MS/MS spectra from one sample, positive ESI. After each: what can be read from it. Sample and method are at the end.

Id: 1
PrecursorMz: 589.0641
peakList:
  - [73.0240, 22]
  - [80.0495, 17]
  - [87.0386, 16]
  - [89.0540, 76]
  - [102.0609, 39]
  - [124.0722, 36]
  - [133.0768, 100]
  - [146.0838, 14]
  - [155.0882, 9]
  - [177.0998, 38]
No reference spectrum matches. No confident formula. Small ions: 133.0768 C8H9N2+, 80.0495 C5H6N+. Retention time: 3.1 min.

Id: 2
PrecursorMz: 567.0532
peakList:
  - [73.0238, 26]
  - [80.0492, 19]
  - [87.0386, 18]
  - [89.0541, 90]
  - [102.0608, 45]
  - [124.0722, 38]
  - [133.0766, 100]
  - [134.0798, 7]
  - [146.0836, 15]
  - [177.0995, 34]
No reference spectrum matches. No confident formula. Small ions: 133.0766 C8H9N2+, 80.0492 C5H6N+. Retention time: 3.1 min.

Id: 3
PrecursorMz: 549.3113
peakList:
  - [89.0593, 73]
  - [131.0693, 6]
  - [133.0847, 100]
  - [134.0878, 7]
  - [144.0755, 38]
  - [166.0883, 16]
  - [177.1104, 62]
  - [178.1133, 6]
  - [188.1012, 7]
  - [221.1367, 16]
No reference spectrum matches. No confident formula. Small ions: 89.0593 C4H9O2+. Often a marker: 89.0593 (polyethylene glycol unit); isomers are possible. Retention time: 2.8 min.

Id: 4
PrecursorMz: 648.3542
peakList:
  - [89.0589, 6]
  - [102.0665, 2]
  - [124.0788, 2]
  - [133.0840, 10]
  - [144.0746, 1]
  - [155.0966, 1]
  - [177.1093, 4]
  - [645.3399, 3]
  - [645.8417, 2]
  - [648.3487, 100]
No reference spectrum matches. No confident formula. Small ions: 102.0665 C3H8N3O+. Retention time: 2.9 min.

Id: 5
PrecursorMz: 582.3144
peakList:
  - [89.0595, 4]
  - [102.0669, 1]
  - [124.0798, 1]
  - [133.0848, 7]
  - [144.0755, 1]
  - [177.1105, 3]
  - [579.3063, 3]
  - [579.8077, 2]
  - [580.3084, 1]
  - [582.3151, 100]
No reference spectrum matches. No confident formula. Small ions: 89.0595 C4H9O2+. Often a marker: 89.0595 (polyethylene glycol unit); isomers are possible. Retention time: 2.8 min.

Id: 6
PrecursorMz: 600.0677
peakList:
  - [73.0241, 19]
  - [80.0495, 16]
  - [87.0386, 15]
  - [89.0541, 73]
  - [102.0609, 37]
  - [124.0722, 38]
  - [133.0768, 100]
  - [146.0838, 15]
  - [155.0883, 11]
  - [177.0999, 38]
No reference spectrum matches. No confident formula. Small ions: 133.0768 C8H9N2+, 80.0495 C5H6N+. Retention time: 3.1 min.

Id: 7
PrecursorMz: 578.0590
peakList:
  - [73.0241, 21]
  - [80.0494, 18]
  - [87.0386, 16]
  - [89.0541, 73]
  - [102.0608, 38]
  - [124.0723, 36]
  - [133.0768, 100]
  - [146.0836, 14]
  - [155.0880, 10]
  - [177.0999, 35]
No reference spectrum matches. No confident formula. Small ions: 133.0768 C8H9N2+, 80.0494 C5H6N+. Retention time: 3.1 min.

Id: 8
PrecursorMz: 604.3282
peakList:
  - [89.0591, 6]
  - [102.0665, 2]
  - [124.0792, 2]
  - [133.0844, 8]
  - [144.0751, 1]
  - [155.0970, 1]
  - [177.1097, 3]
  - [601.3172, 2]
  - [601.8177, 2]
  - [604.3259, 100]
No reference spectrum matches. No confident formula. Small ions: 102.0665 C3H8N3O+. Retention time: 2.8 min.
